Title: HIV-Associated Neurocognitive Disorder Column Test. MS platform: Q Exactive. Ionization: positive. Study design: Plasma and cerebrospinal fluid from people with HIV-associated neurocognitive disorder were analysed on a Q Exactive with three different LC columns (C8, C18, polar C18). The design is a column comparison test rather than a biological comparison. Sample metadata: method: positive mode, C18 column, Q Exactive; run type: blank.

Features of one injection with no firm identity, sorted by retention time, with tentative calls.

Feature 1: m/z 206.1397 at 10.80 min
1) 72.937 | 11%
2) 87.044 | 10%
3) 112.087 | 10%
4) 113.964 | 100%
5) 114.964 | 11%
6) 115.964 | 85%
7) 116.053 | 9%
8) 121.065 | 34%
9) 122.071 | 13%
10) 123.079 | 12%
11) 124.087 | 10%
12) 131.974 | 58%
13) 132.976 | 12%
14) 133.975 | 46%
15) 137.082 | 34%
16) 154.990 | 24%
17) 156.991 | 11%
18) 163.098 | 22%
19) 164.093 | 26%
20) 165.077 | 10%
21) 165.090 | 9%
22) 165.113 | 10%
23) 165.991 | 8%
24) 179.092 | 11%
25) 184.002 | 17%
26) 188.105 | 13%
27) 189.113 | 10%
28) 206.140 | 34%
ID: Ion formula probably C10H16N5+. Another ion of the same compound would help confirm this. Much of the strong signal is not assigned to this ion.

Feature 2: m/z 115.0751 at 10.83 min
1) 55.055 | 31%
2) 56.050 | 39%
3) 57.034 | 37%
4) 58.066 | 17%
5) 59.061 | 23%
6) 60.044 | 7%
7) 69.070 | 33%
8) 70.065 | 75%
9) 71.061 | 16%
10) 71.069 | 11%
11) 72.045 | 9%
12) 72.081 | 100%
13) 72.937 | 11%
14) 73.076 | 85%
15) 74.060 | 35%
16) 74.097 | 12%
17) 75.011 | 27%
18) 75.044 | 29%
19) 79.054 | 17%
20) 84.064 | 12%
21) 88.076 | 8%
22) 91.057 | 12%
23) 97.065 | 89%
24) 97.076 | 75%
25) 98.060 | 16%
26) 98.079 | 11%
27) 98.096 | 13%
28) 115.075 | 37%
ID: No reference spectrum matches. Formula: undetermined. Neutral losses: H2O to 97.065, 2 H2O to 79.054, CH2O2 to 69.070, C2H4O2 to 55.055. By mass alone: 97.065 C6H9O+, 75.044 C3H7O2+, 74.060 C3H8NO+, 73.076 C3H9N2+, 72.045 C3H6NO+, 71.061 C3H7N2+, 70.065 C4H8N+, 69.070 C5H9+, 60.044 C2H6NO+, 59.061 C2H7N2+, 58.066 C3H8N+, 57.034 C3H5O+, 56.050 C3H6N+, 55.055 C4H7+.

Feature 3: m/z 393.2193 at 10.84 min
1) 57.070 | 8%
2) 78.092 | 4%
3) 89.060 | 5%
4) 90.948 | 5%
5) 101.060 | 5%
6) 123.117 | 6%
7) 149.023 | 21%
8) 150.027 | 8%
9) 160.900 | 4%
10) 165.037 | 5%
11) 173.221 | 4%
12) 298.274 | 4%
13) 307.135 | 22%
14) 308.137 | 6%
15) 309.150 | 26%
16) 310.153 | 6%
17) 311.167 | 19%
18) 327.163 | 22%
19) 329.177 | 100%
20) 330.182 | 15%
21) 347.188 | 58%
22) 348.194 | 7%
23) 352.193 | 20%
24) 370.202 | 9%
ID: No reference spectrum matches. Formula: undetermined. By mass alone: 123.117 C9H15+, 89.060 C4H9O2+.

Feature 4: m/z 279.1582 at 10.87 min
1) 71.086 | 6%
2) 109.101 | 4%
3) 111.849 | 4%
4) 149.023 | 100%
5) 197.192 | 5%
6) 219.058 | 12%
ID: Likely formula C16H22O4 ([M+H]+, ion C16H23O4+). Class: Benzene and substituted derivatives. Confidence 0.97.
Peak assignments: 71.086: C5H11+; 109.101: C8H13+; 149.023: C8H5O3+
Possible structures for C16H22O4 [M+H]+ (probability): Dibutyl phthalate, CCCCOC(=O)c1ccccc1C(=O)OCCCC: 30%; Diisobutyl phthalate, CC(C)COC(=O)c1ccccc1C(=O)OCC(C)C: 6%; none of these: 64%

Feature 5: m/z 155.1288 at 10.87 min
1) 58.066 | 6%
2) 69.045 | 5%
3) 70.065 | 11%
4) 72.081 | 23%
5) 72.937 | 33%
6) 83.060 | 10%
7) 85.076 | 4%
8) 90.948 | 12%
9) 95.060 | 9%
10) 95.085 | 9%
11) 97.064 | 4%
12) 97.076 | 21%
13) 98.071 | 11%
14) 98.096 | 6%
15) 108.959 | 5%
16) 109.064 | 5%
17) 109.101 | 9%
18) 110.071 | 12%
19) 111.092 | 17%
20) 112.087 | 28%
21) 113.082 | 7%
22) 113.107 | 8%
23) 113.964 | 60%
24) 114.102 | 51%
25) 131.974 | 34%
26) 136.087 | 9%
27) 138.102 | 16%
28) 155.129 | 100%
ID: Composition C7H15N4+; not identified further. Confidence 1.00.
Peak assignments: 58.066: C3H8N+; 69.045: C3H5N2+; 70.065: C4H8N+; 72.081: C4H10N+; 83.060: C4H7N2+; 85.076: C4H9N2+; 95.060: C5H7N2+; 97.076: C5H9N2+; 98.071: C4H8N3+; 98.096: C6H12N+; 110.071: C5H8N3+; 111.092: C6H11N2+; 112.087: C5H10N3+; 113.082: C4H9N4+; 113.107: C6H13N2+; 114.102: C5H12N3+; 138.102: C7H12N3+; 155.129: C7H15N4+ (precursor)

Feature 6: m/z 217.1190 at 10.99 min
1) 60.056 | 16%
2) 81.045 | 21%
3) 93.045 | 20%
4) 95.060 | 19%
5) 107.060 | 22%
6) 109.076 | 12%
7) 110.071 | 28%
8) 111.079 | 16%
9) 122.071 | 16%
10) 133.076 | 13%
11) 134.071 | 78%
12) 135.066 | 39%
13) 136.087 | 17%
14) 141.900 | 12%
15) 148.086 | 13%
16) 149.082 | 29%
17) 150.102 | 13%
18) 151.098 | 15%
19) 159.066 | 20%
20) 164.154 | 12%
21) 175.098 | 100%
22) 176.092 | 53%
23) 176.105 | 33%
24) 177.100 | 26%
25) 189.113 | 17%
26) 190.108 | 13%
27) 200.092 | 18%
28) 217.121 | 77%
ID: Ion formula probably C10H13N6+. Confidence 0.74.
Peak assignments: 81.045: C4H5N2+; 93.045: C5H5N2+; 95.060: C5H7N2+; 107.060: C6H7N2+; 109.076: C6H9N2+; 110.071: C5H8N3+; 122.071: C6H8N3+; 133.076: C8H9N2+; 134.071: C7H8N3+; 135.066: C6H7N4+; 136.087: C7H10N3+; 148.086: C8H10N3+; 149.082: C7H9N4+; 150.102: C8H12N3+; 151.098: C7H11N4+; 159.066: C8H7N4+; 175.098: C9H11N4+; 176.105: C9H12N4+•; 190.108: C9H12N5+; 200.092: C10H10N5+; 217.121: C10H13N6+ (precursor)

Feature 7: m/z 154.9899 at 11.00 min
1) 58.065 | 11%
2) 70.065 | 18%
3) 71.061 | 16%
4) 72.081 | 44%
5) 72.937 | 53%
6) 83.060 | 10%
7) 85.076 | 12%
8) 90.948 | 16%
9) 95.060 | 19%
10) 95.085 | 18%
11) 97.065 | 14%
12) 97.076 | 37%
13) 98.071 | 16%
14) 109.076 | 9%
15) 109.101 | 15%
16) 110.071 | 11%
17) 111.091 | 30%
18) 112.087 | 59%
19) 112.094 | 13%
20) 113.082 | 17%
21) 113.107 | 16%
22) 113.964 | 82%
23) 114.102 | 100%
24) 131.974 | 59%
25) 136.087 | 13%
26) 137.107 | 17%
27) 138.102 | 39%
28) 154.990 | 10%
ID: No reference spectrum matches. Formula: undetermined.

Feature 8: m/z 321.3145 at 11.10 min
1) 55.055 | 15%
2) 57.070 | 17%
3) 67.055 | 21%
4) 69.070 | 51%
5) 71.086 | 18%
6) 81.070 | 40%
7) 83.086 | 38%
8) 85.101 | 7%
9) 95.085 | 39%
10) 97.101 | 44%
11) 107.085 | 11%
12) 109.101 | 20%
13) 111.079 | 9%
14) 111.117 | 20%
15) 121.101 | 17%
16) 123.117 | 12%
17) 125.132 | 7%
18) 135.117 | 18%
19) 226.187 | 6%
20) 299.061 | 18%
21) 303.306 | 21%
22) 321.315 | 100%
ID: Likely formula C22H42O2 ([M+H-H2O]+, ion C22H41O+). Class: Fatty Acyls. Confidence 0.84.
Peak assignments: 55.055: C4H7+; 57.070: C4H9+; 67.055: C5H7+; 69.070: C5H9+; 71.086: C5H11+; 81.070: C6H9+; 83.086: C6H11+; 85.101: C6H13+; 95.085: C7H11+; 97.101: C7H13+; 107.085: C8H11+; 109.101: C8H13+; 111.079: C7H11O+; 111.117: C8H15+; 121.101: C9H13+; 123.117: C9H15+; 125.132: C9H17+; 135.117: C10H15+; 321.315: C22H41O+ (precursor)

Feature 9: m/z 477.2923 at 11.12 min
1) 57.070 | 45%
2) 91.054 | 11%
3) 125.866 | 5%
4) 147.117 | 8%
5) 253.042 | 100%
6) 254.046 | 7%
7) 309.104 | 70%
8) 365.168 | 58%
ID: Ion formula probably C28H43FO3P+. Confidence 0.62.
Peak assignments: 57.070: C4H9+; 91.054: C7H7+; 253.042: C12H11FO3P+; 309.104: C16H19FO3P+; 365.168: C20H27FO3P+
Possible structures for C28H42FO3P [M+H]+ (probability): CC(C)(C)c1ccc(OP(=O)(F)Oc2ccc(C(C)(C)C)cc2C(C)(C)C)c(C(C)(C)C)c1: 31%; none of these: 69%

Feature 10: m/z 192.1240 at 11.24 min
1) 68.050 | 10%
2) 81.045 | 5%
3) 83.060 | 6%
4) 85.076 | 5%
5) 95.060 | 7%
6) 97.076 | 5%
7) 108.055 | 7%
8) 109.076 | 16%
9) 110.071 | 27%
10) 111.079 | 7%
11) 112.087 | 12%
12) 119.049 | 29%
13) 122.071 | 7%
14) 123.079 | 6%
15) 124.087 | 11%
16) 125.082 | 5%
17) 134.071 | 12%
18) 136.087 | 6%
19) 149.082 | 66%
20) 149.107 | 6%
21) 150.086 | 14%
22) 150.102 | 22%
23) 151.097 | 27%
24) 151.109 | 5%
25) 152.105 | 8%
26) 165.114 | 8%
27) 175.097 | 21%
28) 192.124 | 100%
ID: Ion formula probably C9H14N5+. Confidence 0.88.
Peak assignments: 68.050: C4H6N+; 81.045: C4H5N2+; 83.060: C4H7N2+; 85.076: C4H9N2+; 95.060: C5H7N2+; 97.076: C5H9N2+; 108.055: C5H6N3+; 109.076: C6H9N2+; 110.071: C5H8N3+; 112.087: C5H10N3+; 122.071: C6H8N3+; 124.087: C6H10N3+; 125.082: C5H9N4+; 134.071: C7H8N3+; 136.087: C7H10N3+; 149.082: C7H9N4+; 150.102: C8H12N3+; 151.097: C7H11N4+; 152.105: C7H12N4+•; 165.114: C8H13N4+; 175.097: C9H11N4+; 192.124: C9H14N5+ (precursor)

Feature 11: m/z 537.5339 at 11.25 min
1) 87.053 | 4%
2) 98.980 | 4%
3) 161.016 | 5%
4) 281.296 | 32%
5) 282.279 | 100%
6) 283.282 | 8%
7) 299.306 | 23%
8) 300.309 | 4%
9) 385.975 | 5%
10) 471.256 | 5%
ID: Tentatively N-[2-(hexadecanoylamino)ethyl]hexadecanamide, CCCCCCCCCCCCCCCC(=O)NCCNC(=O)CCCCCCCCCCCCCCC or a related isomer (C34H68N2O2, [M+H]+). Class: Fatty Acyls. Confidence 0.68.
Peak assignments: 281.296: C18H37N2+; 282.279: C18H36NO+; 299.306: C18H39N2O+
Possible structures for C34H68N2O2 [M+H]+ (probability): N-[2-(hexadecanoylamino)ethyl]hexadecanamide, CCCCCCCCCCCCCCCC(=O)NCCNC(=O)CCCCCCCCCCCCCCC: 68%; none of these: 32%

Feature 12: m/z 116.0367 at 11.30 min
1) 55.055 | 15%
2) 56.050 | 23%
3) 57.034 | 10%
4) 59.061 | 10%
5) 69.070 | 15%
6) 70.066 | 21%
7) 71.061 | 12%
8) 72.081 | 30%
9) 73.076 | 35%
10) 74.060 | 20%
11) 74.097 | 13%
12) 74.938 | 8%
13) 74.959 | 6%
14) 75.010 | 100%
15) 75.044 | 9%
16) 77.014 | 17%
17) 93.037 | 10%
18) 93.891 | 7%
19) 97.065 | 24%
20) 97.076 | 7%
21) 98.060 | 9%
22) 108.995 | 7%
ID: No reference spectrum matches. Formula: undetermined.

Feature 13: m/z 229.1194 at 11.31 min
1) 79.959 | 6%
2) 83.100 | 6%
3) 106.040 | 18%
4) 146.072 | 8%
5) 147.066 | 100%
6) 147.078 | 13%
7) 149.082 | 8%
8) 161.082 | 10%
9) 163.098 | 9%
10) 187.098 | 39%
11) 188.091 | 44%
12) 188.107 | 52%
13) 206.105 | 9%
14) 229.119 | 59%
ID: Ion formula probably C11H13N6+. Confidence 0.57.
Peak assignments: 106.040: C5H4N3+; 146.072: C8H8N3+; 147.066: C7H7N4+; 149.082: C7H9N4+; 161.082: C8H9N4+; 163.098: C8H11N4+; 187.098: C10H11N4+; 229.119: C11H13N6+ (precursor)

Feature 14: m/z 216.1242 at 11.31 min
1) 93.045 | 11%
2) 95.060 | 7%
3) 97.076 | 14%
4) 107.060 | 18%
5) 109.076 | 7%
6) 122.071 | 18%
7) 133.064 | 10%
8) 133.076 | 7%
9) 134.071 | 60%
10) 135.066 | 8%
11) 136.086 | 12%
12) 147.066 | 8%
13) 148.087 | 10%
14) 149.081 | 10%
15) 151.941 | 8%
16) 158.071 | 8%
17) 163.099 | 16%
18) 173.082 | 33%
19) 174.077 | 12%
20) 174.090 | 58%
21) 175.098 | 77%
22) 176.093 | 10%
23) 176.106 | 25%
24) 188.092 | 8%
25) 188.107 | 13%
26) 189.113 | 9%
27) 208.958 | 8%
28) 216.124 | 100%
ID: Ion formula probably C11H14N5+. The call may need more than this one scan. Confidence 0.84.
Peak assignments: 93.045: C5H5N2+; 95.060: C5H7N2+; 97.076: C5H9N2+; 107.060: C6H7N2+; 109.076: C6H9N2+; 122.071: C6H8N3+; 133.064: C7H7N3+•; 133.076: C8H9N2+; 134.071: C7H8N3+; 135.066: C6H7N4+; 136.086: C7H10N3+; 147.066: C7H7N4+; 148.087: C8H10N3+; 149.081: C7H9N4+; 158.071: C9H8N3+; 163.099: C8H11N4+; 173.082: C9H9N4+; 174.077: C8H8N5+; 174.090: C9H10N4+•; 175.098: C9H11N4+; 176.106: C9H12N4+•; 188.092: C9H10N5+; 189.113: C10H13N4+; 216.124: C11H14N5+ (precursor)

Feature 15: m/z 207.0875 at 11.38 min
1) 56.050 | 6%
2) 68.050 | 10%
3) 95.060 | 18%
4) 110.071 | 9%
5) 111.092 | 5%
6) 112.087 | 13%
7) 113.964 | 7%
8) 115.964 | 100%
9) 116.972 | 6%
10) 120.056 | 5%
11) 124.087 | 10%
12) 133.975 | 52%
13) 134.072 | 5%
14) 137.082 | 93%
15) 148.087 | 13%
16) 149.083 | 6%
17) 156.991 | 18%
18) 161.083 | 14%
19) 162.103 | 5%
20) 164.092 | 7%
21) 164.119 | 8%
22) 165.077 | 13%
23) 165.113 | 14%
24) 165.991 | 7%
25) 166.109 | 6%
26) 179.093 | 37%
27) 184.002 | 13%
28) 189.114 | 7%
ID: Ion formula probably C9H11N4O2+. The call may need more than this one scan.

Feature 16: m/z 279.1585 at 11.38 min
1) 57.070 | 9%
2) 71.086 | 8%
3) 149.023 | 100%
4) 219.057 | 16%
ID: Tentatively Diisobutyl phthalate, CC(C)COC(=O)c1ccccc1C(=O)OCC(C)C or a related isomer (C16H22O4, [M+H]+). Confidence 0.53.
Peak assignments: 57.070: C4H9+; 71.086: C5H11+; 149.023: C8H5O3+
Possible structures for C16H22O4 [M+H]+ (probability): Dibutyl phthalate, CCCCOC(=O)c1ccccc1C(=O)OCCCC: 30%; MEHP, CCCCC(CC)COC(=O)c1ccccc1C(=O)O: 13%; Diisobutyl phthalate, CC(C)COC(=O)c1ccccc1C(=O)OCC(C)C: 11%; Octyl hydrogen phthalate, CCCCCCCCOC(=O)c1ccccc1C(=O)O: 10%; none of these: 36%

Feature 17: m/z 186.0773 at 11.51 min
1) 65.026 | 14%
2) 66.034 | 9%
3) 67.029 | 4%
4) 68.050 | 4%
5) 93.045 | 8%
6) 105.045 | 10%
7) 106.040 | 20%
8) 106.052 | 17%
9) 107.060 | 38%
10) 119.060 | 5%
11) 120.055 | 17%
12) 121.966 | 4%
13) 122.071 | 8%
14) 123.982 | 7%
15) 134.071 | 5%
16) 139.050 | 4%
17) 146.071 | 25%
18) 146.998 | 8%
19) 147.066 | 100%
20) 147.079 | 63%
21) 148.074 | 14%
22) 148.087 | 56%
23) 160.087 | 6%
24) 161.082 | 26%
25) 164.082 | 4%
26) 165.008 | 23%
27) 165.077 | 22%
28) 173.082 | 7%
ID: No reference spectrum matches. Formula: undetermined. By mass alone: 122.071 C6H8N3+, 107.060 C6H7N2+, 106.040 C5H4N3+, 105.045 C6H5N2+, 93.045 C5H5N2+, 66.034 C4H4N+.

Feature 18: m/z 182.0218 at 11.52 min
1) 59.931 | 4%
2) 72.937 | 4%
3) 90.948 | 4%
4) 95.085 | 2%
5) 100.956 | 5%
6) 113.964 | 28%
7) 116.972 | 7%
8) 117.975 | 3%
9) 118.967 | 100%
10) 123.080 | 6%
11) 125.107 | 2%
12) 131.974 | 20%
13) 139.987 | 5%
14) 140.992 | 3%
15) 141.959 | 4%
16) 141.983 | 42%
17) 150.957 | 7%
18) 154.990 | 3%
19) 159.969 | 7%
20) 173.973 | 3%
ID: Reads as inorganic or metal-containing ion. Confidence 0.80.

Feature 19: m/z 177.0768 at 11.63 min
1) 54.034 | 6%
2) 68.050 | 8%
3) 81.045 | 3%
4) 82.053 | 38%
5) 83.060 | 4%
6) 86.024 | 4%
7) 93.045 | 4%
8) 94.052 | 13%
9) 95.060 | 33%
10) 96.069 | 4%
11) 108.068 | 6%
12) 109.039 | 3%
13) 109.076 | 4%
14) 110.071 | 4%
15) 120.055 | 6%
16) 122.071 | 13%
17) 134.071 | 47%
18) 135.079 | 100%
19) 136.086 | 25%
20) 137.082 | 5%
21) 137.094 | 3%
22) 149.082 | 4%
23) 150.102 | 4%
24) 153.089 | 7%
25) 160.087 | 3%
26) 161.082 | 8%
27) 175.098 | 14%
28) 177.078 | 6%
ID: Ion formula probably C8H9N4O+. Confidence 0.85.
Peak assignments: 54.034: C3H4N+; 68.050: C4H6N+; 94.052: C5H6N2+•; 95.060: C5H7N2+; 109.076: C6H9N2+; 120.055: C6H6N3+; 122.071: C6H8N3+; 134.071: C7H8N3+; 135.079: C7H9N3+•; 177.078: C8H9N4O+ (precursor)
